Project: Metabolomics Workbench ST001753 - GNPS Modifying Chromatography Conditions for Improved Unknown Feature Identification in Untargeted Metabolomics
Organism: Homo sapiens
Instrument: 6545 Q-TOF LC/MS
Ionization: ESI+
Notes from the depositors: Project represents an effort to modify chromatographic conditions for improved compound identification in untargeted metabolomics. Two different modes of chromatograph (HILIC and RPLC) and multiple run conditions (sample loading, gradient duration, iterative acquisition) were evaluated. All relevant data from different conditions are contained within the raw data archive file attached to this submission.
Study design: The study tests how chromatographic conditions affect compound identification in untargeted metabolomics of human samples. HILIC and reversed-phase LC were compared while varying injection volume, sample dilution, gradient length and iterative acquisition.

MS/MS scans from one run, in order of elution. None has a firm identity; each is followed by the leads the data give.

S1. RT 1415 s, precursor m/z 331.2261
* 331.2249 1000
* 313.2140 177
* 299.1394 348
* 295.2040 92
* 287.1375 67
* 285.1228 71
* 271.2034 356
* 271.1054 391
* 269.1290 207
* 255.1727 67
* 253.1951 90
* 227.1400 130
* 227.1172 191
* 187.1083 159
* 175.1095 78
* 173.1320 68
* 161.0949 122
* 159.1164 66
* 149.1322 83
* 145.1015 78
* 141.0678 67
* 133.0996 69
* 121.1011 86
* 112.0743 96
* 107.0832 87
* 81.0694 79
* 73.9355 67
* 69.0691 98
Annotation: Ion formula probably C21H31O3+.

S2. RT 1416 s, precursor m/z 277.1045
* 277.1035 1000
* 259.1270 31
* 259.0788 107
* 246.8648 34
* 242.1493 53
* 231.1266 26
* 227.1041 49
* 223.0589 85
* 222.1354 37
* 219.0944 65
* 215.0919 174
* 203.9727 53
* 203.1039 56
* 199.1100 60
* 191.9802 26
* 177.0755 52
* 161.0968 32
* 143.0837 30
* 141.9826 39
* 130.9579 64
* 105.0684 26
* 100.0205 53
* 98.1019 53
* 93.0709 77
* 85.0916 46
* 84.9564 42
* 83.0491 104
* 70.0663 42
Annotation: Neutral losses: C2H2O3 to 203.1039. Small ions: 83.0491 C5H7O+.

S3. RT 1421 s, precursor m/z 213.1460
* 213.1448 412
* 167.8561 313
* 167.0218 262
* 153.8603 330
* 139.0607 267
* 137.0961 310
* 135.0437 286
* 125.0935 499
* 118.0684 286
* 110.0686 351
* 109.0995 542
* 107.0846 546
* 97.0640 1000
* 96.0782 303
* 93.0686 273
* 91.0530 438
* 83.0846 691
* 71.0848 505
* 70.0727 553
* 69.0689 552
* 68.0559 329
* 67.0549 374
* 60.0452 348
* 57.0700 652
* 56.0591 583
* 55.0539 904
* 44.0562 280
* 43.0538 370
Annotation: Small ions: 137.0961 C9H13O+, 107.0846 C8H11+, 83.0846 C6H11+, 71.0848 C5H11+, 57.0700 C4H9+, 43.0538 C3H7+.

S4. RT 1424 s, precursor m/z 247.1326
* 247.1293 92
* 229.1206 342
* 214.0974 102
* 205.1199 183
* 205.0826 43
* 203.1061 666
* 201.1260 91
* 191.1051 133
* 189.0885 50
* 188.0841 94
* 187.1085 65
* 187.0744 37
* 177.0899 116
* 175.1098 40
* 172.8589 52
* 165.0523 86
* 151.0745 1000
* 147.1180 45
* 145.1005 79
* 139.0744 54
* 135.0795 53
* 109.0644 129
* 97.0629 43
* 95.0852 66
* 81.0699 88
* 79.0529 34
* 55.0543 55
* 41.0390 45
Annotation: Composition C15H19O3+; not identified further. Class: Benzopyrans.
Structure candidates for C15H20O4 [M+H-H2O]+, most likely first: Gamma-CEHC, Cc1c(O)cc2c(c1C)OC(C)(CCC(=O)O)CC2 (0.30) | Cc1cc2c(c(C)c1O)CCC(C)(CCC(=O)O)O2 (0.06) | Cc1cc(O)c(C)c2c1OC(C)(CCC(=O)O)CC2 (0.04) | none of these (0.60)
Fragment ions: 214.0974 C14H14O2+• | 203.1061 C13H15O2+ (C2H4O lost) | 201.1260 C14H17O+ (CH2O2 lost) | 177.0899 C11H13O2+ (C4H6O lost) | 151.0745 C9H11O2+ (C6H8O lost) | 145.1005 C11H13+ | 139.0744 C8H11O2+ | 135.0795 C9H11O+ | 109.0644 C7H9O+ | 95.0852 C7H11+ | 81.0699 C6H9+ | 55.0543 C4H7+ | 41.0390 C3H5+

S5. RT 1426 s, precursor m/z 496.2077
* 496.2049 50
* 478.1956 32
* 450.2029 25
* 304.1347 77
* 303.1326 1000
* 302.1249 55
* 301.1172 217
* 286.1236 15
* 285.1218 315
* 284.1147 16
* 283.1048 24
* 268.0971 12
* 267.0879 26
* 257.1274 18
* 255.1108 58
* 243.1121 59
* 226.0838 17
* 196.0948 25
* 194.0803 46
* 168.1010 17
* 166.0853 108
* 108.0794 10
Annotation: Candidate ion formulas, none certain: C23H36ClNNaO7+ (98% of fragment height).

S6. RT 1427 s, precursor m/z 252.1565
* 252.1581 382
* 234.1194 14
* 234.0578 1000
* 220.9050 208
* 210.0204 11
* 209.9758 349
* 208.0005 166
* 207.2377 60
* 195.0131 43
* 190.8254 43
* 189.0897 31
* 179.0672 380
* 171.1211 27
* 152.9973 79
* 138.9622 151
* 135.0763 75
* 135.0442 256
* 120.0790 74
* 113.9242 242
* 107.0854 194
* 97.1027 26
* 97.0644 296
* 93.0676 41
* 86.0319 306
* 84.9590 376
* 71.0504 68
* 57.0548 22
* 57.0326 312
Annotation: Small ions: 57.0326 C3H5O+.

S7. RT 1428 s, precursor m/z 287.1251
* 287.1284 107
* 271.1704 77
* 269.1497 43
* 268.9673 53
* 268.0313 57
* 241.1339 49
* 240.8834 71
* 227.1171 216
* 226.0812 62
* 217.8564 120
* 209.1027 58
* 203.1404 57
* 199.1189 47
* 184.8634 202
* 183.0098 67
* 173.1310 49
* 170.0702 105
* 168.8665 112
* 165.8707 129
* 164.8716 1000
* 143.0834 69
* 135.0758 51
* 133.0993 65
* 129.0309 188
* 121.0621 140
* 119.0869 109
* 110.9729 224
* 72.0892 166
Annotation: Ion formula probably C15H20NaO4+. Some main peaks are unassigned, so the spectrum may be mixed.

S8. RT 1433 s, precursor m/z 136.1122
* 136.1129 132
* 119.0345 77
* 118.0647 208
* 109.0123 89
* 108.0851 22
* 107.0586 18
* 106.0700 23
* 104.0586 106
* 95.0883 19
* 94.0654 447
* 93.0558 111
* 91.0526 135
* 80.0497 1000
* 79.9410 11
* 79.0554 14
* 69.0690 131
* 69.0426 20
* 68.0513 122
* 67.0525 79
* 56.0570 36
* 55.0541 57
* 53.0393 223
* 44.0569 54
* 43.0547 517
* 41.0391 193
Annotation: Ion formula probably C9H14N+. May be an in-source fragment.
Fragment ions: 136.1129 C9H14N+ precursor | 94.0654 C6H8N+ (C3H6 lost) | 80.0497 C5H6N+ (C4H8 lost) | 69.0690 C5H9+ (C4H5N lost) | 55.0541 C4H7+ (C5H7N lost) | 53.0393 C4H5+ (C5H9N lost) | 43.0547 C3H7+ (C6H7N lost) | 41.0391 C3H5+ (C6H9N lost)

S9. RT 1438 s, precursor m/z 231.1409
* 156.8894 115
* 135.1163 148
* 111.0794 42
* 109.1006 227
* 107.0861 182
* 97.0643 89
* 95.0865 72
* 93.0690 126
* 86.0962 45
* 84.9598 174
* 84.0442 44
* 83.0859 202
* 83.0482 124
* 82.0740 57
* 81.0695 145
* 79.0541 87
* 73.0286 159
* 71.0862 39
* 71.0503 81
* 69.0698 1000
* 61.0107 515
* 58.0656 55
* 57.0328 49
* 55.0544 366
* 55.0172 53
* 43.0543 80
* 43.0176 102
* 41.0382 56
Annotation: Ion formula probably C12H23O2S+. This ion alone may not settle the call.
Fragment ions: 135.1163 C10H15+ (C2H8O2S lost) | 111.0794 C7H11O+ | 109.1006 C8H13+ | 107.0861 C8H11+ | 97.0643 C6H9O+ | 93.0690 C7H9+ | 83.0859 C6H11+ | 83.0482 C5H7O+ | 81.0695 C6H9+ | 79.0541 C6H7+ | 73.0286 C3H5O2+ | 69.0698 C5H9+ | 61.0107 C2H5S+ | 57.0328 C3H5O+ | 55.0544 C4H7+ | 55.0172 C3H3O+ | 43.0543 C3H7+ | 43.0176 C2H3O+ | 41.0382 C3H5+

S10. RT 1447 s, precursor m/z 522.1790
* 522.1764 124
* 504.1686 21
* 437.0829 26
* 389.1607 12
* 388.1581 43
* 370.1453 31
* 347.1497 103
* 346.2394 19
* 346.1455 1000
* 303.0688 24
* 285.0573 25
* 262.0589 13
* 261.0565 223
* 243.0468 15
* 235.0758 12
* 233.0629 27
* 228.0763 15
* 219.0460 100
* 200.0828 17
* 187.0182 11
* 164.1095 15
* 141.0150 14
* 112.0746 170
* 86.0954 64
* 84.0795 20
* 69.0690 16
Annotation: Ion formula probably C25H32NO9S+.
Fragment ions: 522.1764 C25H32NO9S+ precursor | 346.1455 C19H24NO3S+ | 219.0460 C12H11O2S+ | 112.0746 C6H10NO+ | 86.0954 C5H12N+

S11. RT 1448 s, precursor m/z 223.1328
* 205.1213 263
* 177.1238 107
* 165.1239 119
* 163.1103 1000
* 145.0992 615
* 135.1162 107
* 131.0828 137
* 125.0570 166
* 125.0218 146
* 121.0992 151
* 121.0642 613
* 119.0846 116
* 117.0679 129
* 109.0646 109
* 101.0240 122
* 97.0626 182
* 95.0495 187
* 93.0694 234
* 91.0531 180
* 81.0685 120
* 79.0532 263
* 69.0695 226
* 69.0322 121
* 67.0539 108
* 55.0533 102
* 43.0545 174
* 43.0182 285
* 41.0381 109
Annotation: Composition C13H19O3+; not identified further.
Structure candidates for C13H18O3 [M+H]+, most likely first: COC(=O)C12CCCC(=O)C1C1CCCC12 (0.11) | C=C(C)C=CCC1C(=O)CCC1CC(=O)O (0.06) | 2-[2-[(2Z)-hexa-2,5-dienyl]-3-oxocyclopentyl]acetic acid, C=CCC=CCC1C(=O)CCC1CC(=O)O (0.04) | none of these (0.79)
Fragment ions: 205.1213 C13H17O2+ (H2O lost) | 135.1162 C10H15+ (C3H4O3 lost) | 121.0642 C8H9O+ | 119.0846 C9H11+ | 109.0646 C7H9O+ | 101.0240 C4H5O3+ | 95.0495 C6H7O+ | 93.0694 C7H9+ | 91.0531 C7H7+ | 79.0532 C6H7+ | 69.0695 C5H9+ | 67.0539 C5H7+ | 55.0533 C4H7+ | 43.0545 C3H7+ | 43.0182 C2H3O+ | 41.0381 C3H5+

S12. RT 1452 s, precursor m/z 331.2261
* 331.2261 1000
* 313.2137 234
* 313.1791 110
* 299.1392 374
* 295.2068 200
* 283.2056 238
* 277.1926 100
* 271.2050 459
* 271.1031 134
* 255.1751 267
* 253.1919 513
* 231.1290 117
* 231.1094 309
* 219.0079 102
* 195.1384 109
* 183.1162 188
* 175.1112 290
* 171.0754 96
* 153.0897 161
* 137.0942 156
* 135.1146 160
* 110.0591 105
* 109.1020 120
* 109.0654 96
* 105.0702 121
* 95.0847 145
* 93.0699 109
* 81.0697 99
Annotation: Ion formula probably C21H31O3+.

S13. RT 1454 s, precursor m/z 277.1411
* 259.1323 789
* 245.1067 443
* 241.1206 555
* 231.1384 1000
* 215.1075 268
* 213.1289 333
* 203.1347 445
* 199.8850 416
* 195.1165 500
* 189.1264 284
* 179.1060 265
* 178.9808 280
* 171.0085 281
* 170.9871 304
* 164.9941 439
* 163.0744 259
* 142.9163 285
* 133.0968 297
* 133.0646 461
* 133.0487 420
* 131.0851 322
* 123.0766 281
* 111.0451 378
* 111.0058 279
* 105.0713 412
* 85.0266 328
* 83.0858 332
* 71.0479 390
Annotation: Ion formula probably C14H22NaO4+.

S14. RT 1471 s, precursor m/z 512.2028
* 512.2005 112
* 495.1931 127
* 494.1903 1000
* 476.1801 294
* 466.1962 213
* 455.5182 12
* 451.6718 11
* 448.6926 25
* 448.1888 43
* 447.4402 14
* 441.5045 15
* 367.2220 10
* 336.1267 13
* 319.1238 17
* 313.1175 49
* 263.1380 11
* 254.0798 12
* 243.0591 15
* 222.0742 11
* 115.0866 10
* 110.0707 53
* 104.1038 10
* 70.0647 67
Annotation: Ion C26H30N3O8+, likely [M+H]+ of C26H29N3O8; structure open.
Fragment ions: 512.2005 C26H30N3O8+ precursor | 494.1903 C26H28N3O7+ (H2O lost) | 476.1801 C26H26N3O6+ (2 H2O lost) | 466.1962 C25H28N3O6+ (CH2O2 lost) | 313.1175 C17H17N2O4+ | 110.0707 C5H8N3+ | 70.0647 C4H8N+

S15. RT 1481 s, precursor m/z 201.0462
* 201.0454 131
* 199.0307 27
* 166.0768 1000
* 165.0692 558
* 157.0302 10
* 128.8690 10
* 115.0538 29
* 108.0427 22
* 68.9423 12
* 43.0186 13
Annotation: [M+H-H2O]+ of C13H11ClO; best candidate, uncertain: 4-Chlorobenzhydrol, OC(c1ccccc1)c1ccc(Cl)cc1. Class: Benzene and substituted derivatives.
Structure candidates for C13H11ClO [M+H-H2O]+, most likely first: 4-Chlorobenzhydrol, OC(c1ccccc1)c1ccc(Cl)cc1 (0.55) | none of these (0.45)
Fragment ions: 201.0454 C13H10Cl+ precursor | 166.0768 C13H10+• | 165.0692 C13H9+ (HCl lost)
